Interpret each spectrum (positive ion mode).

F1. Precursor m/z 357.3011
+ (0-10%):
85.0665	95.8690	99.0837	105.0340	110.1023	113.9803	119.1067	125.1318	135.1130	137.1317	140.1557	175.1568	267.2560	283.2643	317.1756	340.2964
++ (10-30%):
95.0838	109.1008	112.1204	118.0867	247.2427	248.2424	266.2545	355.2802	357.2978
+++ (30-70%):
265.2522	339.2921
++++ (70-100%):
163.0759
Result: C21H41O4+; most likely C21H40O4 as [M+H]+. No structure assigned. Retention time: 7.5 min.

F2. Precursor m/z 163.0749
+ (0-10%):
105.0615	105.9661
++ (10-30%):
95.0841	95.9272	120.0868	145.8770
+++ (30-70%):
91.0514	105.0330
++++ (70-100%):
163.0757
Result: Composition C10H11O2+; not identified further. A better scan would help confirm this. Retention time: 7.7 min.

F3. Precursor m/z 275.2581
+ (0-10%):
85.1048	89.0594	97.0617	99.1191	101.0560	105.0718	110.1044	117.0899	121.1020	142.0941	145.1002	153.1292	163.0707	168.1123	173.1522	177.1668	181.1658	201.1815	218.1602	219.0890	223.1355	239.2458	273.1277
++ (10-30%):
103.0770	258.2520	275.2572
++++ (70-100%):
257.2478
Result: Tentative composition C16H35O3+. Retention time: 7.7 min.
Annotated peaks: 121.1020 C9H13+; 257.2478 C16H33O2+ (H2O lost); 275.2572 C16H35O3+ precursor

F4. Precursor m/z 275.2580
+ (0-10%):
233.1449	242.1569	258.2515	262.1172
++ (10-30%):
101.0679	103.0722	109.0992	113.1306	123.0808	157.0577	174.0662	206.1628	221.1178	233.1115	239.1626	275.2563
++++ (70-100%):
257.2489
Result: Tentative composition C16H35O3+. A better scan would help confirm this. Much of the strong signal is not assigned to this ion. Retention time: 7.8 min.

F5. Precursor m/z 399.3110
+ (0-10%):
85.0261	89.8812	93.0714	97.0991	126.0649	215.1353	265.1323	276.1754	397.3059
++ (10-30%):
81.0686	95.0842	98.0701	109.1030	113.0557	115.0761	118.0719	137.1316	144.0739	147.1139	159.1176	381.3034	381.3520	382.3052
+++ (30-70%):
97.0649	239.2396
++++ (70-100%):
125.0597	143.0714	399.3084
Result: Tentative composition C23H43O5+. A better scan would help confirm this. Retention time: 7.8 min.

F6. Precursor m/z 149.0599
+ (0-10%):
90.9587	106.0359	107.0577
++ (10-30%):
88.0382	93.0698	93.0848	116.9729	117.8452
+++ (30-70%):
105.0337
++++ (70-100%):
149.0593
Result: C9H9O2+; most likely C9H8O2 as [M+H]+. No structure assigned. Retention time: 7.8 min.

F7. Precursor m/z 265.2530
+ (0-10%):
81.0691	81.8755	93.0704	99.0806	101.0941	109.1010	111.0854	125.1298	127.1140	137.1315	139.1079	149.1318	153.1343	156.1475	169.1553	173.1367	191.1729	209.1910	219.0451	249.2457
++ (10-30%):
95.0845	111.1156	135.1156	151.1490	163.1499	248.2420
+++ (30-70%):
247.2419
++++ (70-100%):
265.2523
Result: Composition C18H33O+; not identified further. Retention time: 7.8 min.

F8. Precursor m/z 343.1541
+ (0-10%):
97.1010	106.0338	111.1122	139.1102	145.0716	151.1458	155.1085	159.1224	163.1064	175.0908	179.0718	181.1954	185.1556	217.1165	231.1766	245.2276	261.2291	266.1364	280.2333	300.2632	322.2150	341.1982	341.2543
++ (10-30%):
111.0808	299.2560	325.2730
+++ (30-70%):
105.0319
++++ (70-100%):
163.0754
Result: [M+H]+ of C20H22O5; probably Di(propylene glycol) dibenzoate, CC(COCC(C)OC(=O)c1ccccc1)OC(=O)c1ccccc1 or a near isomer. Retention time: 7.8 min.
Possible structures for C20H22O5 [M+H]+ (probability): Di(propylene glycol) dibenzoate, CC(COCC(C)OC(=O)c1ccccc1)OC(=O)c1ccccc1 0.43; 2-(2-benzoyloxypropoxy)propyl benzoate, CC(COC(=O)c1ccccc1)OCC(C)OC(=O)c1ccccc1 0.19; 3-(3-benzoyloxypropoxy)propyl benzoate, O=C(OCCCOCCCOC(=O)c1ccccc1)c1ccccc1 0.09; other 0.29
Annotated peaks: 97.1010 C7H13+; 111.0808 C7H11O+; 163.0754 C10H11O2+

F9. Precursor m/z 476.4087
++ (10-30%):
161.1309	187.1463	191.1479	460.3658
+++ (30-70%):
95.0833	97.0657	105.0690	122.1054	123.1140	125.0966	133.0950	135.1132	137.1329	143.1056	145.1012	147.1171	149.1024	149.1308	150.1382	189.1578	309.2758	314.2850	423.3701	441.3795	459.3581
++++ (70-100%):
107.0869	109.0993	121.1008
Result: Tentative composition C30H54NO3+. Retention time: 7.9 min.

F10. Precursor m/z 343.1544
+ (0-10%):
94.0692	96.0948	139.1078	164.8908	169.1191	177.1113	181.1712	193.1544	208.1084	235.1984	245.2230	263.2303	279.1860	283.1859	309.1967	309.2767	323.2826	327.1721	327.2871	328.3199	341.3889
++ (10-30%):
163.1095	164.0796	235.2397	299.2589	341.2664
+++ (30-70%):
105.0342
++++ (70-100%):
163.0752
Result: [M+H]+ of C20H22O5; best candidate, uncertain: Di(propylene glycol) dibenzoate, CC(COCC(C)OC(=O)c1ccccc1)OC(=O)c1ccccc1. Retention time: 8.0 min.
Possible structures for C20H22O5 [M+H]+ (probability): Di(propylene glycol) dibenzoate, CC(COCC(C)OC(=O)c1ccccc1)OC(=O)c1ccccc1 0.54; 2-(2-benzoyloxypropoxy)propyl benzoate, CC(COC(=O)c1ccccc1)OCC(C)OC(=O)c1ccccc1 0.08; 3-(3-benzoyloxypropoxy)propyl benzoate, O=C(OCCCOCCCOC(=O)c1ccccc1)c1ccccc1 0.07; other 0.31
Annotated peaks: 105.0342 C7H5O+; 163.0752 C10H11O2+

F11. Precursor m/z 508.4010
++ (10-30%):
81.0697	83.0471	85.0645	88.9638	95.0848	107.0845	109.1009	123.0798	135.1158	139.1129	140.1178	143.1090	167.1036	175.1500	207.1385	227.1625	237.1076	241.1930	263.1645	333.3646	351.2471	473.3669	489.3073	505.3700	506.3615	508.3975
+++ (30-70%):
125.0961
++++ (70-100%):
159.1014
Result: Tentative composition C30H54NO5+. Retention time: 8.0 min.

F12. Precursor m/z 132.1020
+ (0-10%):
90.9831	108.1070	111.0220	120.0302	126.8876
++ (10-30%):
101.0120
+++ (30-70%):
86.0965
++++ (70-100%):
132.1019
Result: C6H14NO2+; most likely C6H13NO2 as [M+H]+. No structure assigned. Retention time: 8.1 min.

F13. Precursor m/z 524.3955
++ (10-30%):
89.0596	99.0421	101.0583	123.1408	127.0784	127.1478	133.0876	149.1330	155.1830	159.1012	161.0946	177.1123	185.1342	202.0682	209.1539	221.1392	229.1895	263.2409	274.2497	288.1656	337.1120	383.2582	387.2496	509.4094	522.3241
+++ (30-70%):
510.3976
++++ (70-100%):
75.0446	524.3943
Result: Low-mass fragments fit 149.1330 C11H17+, 127.1478 C9H19+, 89.0596 C4H9O2+, 75.0446 C3H7O2+. Retention time: 8.2 min.

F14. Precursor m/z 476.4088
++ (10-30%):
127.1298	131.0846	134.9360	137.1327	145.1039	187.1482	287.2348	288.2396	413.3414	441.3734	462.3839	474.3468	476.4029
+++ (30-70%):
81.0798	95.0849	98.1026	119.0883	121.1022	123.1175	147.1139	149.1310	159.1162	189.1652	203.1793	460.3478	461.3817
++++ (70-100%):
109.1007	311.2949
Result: Low-mass fragments fit 159.1162 C12H15+, 137.1327 C10H17+, 123.1175 C9H15+, 109.1007 C8H13+, 95.0849 C7H11+. Retention time: 8.3 min.

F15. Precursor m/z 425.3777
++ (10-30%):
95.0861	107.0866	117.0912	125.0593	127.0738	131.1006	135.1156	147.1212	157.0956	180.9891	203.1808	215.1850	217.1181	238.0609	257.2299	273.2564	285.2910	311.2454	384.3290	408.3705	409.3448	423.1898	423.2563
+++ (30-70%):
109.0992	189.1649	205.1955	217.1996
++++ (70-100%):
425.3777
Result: Composition C30H49O+; not identified further. Much of the strong signal is not assigned to this ion. Retention time: 8.4 min.

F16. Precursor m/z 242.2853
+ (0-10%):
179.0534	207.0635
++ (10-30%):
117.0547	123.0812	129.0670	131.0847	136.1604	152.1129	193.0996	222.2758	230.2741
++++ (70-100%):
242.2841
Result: Tentative composition C16H36N+. A better scan would help confirm this. Retention time: 8.4 min.

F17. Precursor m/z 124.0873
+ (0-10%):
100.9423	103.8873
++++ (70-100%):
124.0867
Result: Tentative composition C6H10N3+. A better scan would help confirm this. Retention time: 8.5 min.

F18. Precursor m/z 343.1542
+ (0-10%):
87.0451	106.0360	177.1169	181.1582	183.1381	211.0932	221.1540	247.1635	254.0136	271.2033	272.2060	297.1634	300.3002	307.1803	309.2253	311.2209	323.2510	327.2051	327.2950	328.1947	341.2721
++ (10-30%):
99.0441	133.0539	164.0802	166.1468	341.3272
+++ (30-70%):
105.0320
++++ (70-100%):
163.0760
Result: [M+H]+ of C20H22O5; probably Di(propylene glycol) dibenzoate, CC(COCC(C)OC(=O)c1ccccc1)OC(=O)c1ccccc1 or a near isomer. Retention time: 8.5 min.
Possible structures for C20H22O5 [M+H]+ (probability): Di(propylene glycol) dibenzoate, CC(COCC(C)OC(=O)c1ccccc1)OC(=O)c1ccccc1 0.50; 2-(2-benzoyloxypropoxy)propyl benzoate, CC(COC(=O)c1ccccc1)OCC(C)OC(=O)c1ccccc1 0.08; 3-(3-benzoyloxypropoxy)propyl benzoate, O=C(OCCCOCCCOC(=O)c1ccccc1)c1ccccc1 0.08; other 0.34
Annotated peaks: 99.0441 C5H7O2+; 163.0760 C10H11O2+

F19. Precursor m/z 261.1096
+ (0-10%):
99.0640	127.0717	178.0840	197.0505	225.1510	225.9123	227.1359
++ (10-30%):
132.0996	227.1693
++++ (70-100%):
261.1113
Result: Tentative composition C13H18NaO4+. Another ion of the same compound would help confirm this. Retention time: 8.7 min.

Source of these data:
Organism: Homo sapiens
Mass spectrometer: maXis
Preparation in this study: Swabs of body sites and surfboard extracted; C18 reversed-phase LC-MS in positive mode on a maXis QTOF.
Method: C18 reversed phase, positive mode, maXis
Material: skin swab: Ear
Dataset: Surferbiome Ireland
Keywords: surfer, american gut
